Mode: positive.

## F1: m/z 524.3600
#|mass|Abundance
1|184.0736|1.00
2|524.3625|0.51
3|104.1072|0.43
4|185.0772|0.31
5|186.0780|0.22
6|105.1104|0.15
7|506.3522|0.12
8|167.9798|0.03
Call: Ion formula probably C26H53NO7P+. What was isolated is the M+2 isotope of that ion. Estimated probability 0.60. Observed at 22.1 min.

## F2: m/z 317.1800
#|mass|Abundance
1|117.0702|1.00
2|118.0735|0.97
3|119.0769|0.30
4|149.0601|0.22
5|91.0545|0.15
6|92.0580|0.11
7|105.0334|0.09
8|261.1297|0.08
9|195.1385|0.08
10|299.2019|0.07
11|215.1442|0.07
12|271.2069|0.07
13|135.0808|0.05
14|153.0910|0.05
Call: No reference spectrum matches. Formula: undetermined. Fragments with one fitting formula: 117.0702 C9H9+, 91.0545 C7H7+. Commonly read as 91.0545 (benzyl or tropylium), though other structures fit. Observed at 19.1 min.

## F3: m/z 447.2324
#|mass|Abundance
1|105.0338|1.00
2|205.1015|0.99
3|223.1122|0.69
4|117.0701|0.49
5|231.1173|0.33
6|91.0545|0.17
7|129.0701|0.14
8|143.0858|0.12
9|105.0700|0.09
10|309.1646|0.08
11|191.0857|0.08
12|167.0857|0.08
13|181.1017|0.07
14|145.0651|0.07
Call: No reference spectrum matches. Ranked ion formulas (unconfirmed): C32H31O2+ 0.63. If C32H31O2+: main product ions: 309.1646 C24H21+, 231.1173 C18H15+, 223.1122 C16H15O+, 205.1015 C16H13+, 191.0857 C15H11+, 181.1017 C14H13+, 167.0857 C13H11+, 145.0651 C10H9O+, 143.0858 C11H11+, 129.0701 C10H9+, 117.0701 C9H9+, 105.0700 C8H9+, 105.0338 C7H5O+, 91.0545 C7H7+. Observed at 20.3 min.

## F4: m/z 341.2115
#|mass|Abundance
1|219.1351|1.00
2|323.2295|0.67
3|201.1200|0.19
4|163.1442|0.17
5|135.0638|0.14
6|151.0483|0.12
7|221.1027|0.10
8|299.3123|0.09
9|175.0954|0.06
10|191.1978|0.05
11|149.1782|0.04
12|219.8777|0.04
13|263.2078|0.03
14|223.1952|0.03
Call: Ion formula C22H29O3+; adduct and structure open. A better scan would help confirm this. Some main peaks are unassigned, so the spectrum may be mixed. Observed at 19.5 min.

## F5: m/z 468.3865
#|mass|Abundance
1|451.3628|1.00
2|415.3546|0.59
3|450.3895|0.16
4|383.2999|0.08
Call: Ion formula probably C24H54NO7+. A better scan would help confirm this. Estimated probability 0.56. Observed at 20.6 min.
Structure candidates for C24H50O7 [M+NH4]+, most likely first: 0.30 Hexaethylene glycol monododecyl ether, CCCCCCCCCCCCOCCOCCOCCOCCOCCOCCO; 0.70 none of these
Peaks: m/z 451.3628 C24H51O7+ loss of NH3

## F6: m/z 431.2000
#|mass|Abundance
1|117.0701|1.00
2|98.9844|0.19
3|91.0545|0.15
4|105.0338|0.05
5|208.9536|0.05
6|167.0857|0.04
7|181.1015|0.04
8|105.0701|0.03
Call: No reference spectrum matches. Formula: undetermined. Fragments with one fitting formula: 117.0701 C9H9+, 91.0545 C7H7+. Commonly read as 91.0545 (benzyl or tropylium), though other structures fit. Observed at 20.2 min.

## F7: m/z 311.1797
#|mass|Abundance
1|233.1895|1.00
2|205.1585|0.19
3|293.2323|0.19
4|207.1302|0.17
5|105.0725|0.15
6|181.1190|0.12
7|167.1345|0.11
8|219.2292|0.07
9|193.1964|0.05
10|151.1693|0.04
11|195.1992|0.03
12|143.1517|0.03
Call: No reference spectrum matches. Ranked ion formulas (unconfirmed): C16H27N2O2S+ 0.12. Observed at 19.9 min.

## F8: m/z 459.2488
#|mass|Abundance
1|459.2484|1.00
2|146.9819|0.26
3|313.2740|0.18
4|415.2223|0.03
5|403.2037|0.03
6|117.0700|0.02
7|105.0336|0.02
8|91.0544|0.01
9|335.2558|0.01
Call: [M+Na]+ of C21H41O7P; a weak lead is C=COP(=O)(O)OCC(O)COC(=O)CCCCCCCCCCCCCCC or something close to it. Estimated probability 0.50. Observed at 21.3 min.
Structure candidates for C21H41O7P [M+Na]+, most likely first: 0.25 C=COP(=O)(O)OCC(O)COC(=O)CCCCCCCCCCCCCCC; 0.10 CCCCCCCCCCCCCCCC(=O)OCC(O)COP1(=O)OCCO1 (in silico); 0.65 none of these
Peaks: m/z 91.0544 C7H7+; m/z 105.0336 C7H5O+; m/z 117.0700 C9H9+; m/z 146.9819 C2H5NaO4P+; m/z 313.2740 C19H37O3+; m/z 415.2223 C19H37NaO6P+ loss of C2H4O; m/z 459.2484 C21H41NaO7P+ precursor

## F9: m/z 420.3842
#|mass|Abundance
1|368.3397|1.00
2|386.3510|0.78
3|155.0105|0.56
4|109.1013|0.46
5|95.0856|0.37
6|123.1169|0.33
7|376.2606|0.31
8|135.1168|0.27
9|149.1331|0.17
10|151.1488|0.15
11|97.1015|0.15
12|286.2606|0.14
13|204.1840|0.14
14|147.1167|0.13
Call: Ion formula probably C27H50NO2+. Observed at 21.8 min.

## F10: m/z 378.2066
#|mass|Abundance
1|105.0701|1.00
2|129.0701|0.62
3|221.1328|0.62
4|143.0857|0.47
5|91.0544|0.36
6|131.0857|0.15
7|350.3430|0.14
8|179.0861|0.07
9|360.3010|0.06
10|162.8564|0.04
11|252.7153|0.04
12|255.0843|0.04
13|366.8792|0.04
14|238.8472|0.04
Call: Ion C24H28NO3+, likely [M+NH4]+ of C24H24O3; structure open. Estimated probability 0.71. Observed at 20.8 min.
Peaks: m/z 91.0544 C7H7+; m/z 105.0701 C8H9+; m/z 129.0701 C10H9+; m/z 131.0857 C10H11+; m/z 143.0857 C11H11+; m/z 179.0861 C14H11+; m/z 221.1328 C17H17+

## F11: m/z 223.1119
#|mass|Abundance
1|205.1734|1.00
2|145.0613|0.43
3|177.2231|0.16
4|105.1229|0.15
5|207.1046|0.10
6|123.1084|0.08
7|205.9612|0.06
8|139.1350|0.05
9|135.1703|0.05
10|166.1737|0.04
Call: Ion formula C16H15O+; adduct and structure open. A better scan would help confirm this. Some main peaks are unassigned, so the spectrum may be mixed. Observed at 20.8 min.

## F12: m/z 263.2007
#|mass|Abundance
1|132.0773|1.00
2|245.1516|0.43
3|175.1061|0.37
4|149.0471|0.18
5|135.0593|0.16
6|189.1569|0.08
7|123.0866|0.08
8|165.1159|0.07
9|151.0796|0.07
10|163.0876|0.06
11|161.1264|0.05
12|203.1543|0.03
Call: Ion formula C17H27O2+; adduct and structure open. A better scan would help confirm this. Some main peaks are unassigned, so the spectrum may be mixed. Observed at 21.9 min.

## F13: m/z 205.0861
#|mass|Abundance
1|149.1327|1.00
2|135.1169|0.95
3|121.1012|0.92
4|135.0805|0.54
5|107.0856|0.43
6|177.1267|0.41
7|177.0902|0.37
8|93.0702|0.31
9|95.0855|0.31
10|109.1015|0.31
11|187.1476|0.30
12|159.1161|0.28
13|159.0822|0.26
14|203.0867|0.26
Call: Ion formula C12H13O3+; adduct and structure open. Observed at 22.2 min.

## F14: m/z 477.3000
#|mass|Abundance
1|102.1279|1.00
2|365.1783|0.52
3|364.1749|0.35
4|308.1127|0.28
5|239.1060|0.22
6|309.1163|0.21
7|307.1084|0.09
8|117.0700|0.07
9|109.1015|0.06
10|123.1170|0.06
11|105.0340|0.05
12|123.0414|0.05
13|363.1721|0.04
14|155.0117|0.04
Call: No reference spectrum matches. Formula: undetermined. Fragments with one fitting formula: 123.1170 C9H15+, 117.0700 C9H9+, 109.1015 C8H13+, 102.1279 C6H16N+. Observed at 20.0 min.

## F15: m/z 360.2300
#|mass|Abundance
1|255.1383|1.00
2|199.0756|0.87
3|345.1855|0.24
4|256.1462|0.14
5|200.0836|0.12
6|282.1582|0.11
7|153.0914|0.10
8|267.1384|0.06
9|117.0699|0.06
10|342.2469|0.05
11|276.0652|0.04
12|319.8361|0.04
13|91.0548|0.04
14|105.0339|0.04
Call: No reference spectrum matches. Ranked ion formulas (unconfirmed): C18H35NO4P+ 0.08. Fragments with one fitting formula: 117.0699 C9H9+. Observed at 19.4 min.

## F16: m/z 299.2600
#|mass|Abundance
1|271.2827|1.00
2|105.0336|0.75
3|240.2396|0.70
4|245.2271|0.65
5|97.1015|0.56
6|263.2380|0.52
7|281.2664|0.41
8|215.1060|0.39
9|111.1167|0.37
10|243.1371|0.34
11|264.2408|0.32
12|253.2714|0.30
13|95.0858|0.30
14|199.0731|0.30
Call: Ion formula probably C18H35O3+. A better scan would help confirm this. Observed at 19.7 min.

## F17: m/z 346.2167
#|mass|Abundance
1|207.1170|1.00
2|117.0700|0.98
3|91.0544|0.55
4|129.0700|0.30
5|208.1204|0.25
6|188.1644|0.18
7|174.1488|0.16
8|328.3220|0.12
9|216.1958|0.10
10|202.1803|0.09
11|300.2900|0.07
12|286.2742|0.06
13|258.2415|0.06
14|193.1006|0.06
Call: Ion formula probably C24H28NO+. Estimated probability 0.60. Observed at 21.3 min.
Peaks: m/z 91.0544 C7H7+; m/z 117.0700 C9H9+; m/z 129.0700 C10H9+; m/z 193.1006 C15H13+; m/z 207.1170 C16H15+

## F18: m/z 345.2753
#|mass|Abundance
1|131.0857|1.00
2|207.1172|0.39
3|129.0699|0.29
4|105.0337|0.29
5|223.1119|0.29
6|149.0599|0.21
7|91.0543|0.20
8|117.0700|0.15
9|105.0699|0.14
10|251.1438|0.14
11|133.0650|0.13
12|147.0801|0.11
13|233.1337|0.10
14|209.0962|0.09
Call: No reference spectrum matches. Formula: undetermined. Fragments with one fitting formula: 131.0857 C10H11+, 129.0699 C10H9+, 117.0700 C9H9+, 105.0699 C8H9+, 91.0543 C7H7+. Commonly read as 91.0543 (benzyl or tropylium), though other structures fit. Observed at 20.1 min.

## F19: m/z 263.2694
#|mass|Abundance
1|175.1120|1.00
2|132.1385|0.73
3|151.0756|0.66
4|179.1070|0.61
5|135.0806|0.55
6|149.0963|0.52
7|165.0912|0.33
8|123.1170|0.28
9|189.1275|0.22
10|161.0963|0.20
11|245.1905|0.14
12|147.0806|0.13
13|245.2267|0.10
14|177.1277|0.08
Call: The ion at 132.1385 would be the monomer if this is a proton-bound dimer. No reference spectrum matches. Formula: undetermined. Fragments with one fitting formula: 132.1385 C7H18NO+. Observed at 20.8 min.

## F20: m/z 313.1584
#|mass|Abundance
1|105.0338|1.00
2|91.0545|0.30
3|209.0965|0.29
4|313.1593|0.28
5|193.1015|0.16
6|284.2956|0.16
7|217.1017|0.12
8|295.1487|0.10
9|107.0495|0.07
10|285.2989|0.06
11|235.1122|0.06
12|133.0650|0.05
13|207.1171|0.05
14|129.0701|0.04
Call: Ion C23H21O+, likely [M+H]+ of C23H20O; structure open. Estimated probability 0.86. Observed at 21.1 min.
Structure candidates for C23H20O [M+H]+, most likely first: 0.19 1,3,5-triphenylpent-2-en-1-one, O=C(C=C(CCc1ccccc1)c1ccccc1)c1ccccc1; 0.08 2-benzyl-1,4-diphenylbut-3-en-1-one, O=C(c1ccccc1)C(C=Cc1ccccc1)Cc1ccccc1; 0.03 [(2R,3R)-2,3-diphenylcyclobutyl]-phenylmethanone, O=C(c1ccccc1)C1CC(c2ccccc2)C1c1ccccc1; 0.70 none of these
Peaks: m/z 91.0545 C7H7+; m/z 105.0338 C7H5O+; m/z 107.0495 C7H7O+; m/z 129.0701 C10H9+; m/z 133.0650 C9H9O+; m/z 193.1015 C15H13+; m/z 207.1171 C16H15+; m/z 209.0965 C15H13O+; m/z 217.1017 C17H13+ loss of C6H8O; m/z 235.1122 C17H15O+ loss of C6H6; m/z 295.1487 C23H19+ loss of H2O; m/z 313.1593 C23H21O+ precursor

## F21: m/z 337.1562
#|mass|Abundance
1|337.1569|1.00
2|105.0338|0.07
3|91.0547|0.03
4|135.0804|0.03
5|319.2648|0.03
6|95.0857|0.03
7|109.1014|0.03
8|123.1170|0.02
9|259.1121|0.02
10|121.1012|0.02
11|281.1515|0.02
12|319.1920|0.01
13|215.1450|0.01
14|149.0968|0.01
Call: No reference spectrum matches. Formula: undetermined. Fragments with one fitting formula: 149.0968 C10H13O+, 123.1170 C9H15+, 121.1012 C9H13+, 109.1014 C8H13+, 95.0857 C7H11+, 91.0547 C7H7+. Commonly read as 91.0547 (benzyl or tropylium), though other structures fit. Observed at 19.2 min.

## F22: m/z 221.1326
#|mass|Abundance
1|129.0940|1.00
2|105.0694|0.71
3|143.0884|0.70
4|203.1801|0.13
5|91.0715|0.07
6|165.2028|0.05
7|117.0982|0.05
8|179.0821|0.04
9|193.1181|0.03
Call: Ion formula C17H17+; adduct and structure open. A better scan would help confirm this. Some main peaks are unassigned, so the spectrum may be mixed. Observed at 21.0 min.

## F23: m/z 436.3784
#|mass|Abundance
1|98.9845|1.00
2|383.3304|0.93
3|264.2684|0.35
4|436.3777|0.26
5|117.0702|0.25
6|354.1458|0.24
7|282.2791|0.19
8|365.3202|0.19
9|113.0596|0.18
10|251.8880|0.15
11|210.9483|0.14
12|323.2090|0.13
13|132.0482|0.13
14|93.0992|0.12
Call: Ion formula probably C27H50NO3+. Observed at 21.2 min.

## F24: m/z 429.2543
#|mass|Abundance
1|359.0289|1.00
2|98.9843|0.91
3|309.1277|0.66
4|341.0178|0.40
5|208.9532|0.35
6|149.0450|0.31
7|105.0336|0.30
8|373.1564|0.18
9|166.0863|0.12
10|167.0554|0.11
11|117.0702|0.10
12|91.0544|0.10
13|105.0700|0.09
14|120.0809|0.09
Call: Probably not a sample metabolite as such: magnesium adduct ion, MgC15H39N3O9+. Estimated probability 0.89. Observed at 20.2 min.

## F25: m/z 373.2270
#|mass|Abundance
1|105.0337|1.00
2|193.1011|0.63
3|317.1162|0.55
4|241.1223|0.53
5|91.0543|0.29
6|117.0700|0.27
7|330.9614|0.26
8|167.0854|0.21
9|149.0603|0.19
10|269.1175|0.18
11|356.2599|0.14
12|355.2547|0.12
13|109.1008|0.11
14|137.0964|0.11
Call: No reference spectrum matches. Formula: undetermined. Fragments with one fitting formula: 117.0700 C9H9+, 109.1008 C8H13+, 91.0543 C7H7+. Commonly read as 91.0543 (benzyl or tropylium), though other structures fit. Observed at 19.3 min.

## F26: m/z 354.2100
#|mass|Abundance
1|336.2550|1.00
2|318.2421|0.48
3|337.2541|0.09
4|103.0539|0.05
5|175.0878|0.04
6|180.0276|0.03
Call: Ion formula C19H32NO3S+; adduct and structure open. A better scan would help confirm this. Some main peaks are unassigned, so the spectrum may be mixed. Observed at 19.2 min.

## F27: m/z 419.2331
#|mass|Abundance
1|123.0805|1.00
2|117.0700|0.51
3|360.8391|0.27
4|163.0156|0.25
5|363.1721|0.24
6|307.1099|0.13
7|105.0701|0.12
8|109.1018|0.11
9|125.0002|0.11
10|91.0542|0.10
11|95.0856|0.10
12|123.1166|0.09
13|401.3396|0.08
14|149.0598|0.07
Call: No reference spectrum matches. Formula: undetermined. Mass differences fit C4H8 to 363.1721. Fragments with one fitting formula: 123.1166 C9H15+, 117.0700 C9H9+, 109.1018 C8H13+, 105.0701 C8H9+, 95.0856 C7H11+, 91.0542 C7H7+. Observed at 21.0 min.

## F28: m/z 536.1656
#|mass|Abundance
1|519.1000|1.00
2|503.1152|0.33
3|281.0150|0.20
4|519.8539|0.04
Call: Reads as siloxane background ion. A better scan would help confirm this. Estimated probability 0.93. Observed at 21.0 min.

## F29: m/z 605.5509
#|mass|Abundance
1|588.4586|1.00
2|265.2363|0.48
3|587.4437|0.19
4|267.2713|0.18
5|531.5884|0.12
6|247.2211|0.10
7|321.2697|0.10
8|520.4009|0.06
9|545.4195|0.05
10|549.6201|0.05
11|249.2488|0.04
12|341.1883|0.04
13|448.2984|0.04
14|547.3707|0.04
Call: Ion formula C39H73O4+; adduct and structure open. A better scan would help confirm this. Observed at 19.5 min.

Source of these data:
Source: Homo sapiens
Mass spectrometer: LTQ Orbitrap Velos
Study design: Lipidomics of primary human airway epithelial cells infected with recombinant icMERS-CoV or mock-treated, sampled over a 0 to 48 h time course. The design compares infected with time-matched mock cells to define the host lipid response.
Time: 0 h
Material: primary human airway epithelial cells
Treatment: mock infection
Method: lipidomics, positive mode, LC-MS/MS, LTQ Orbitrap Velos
Extract: MPLEx chloroform/methanol, lipid phase
Dataset: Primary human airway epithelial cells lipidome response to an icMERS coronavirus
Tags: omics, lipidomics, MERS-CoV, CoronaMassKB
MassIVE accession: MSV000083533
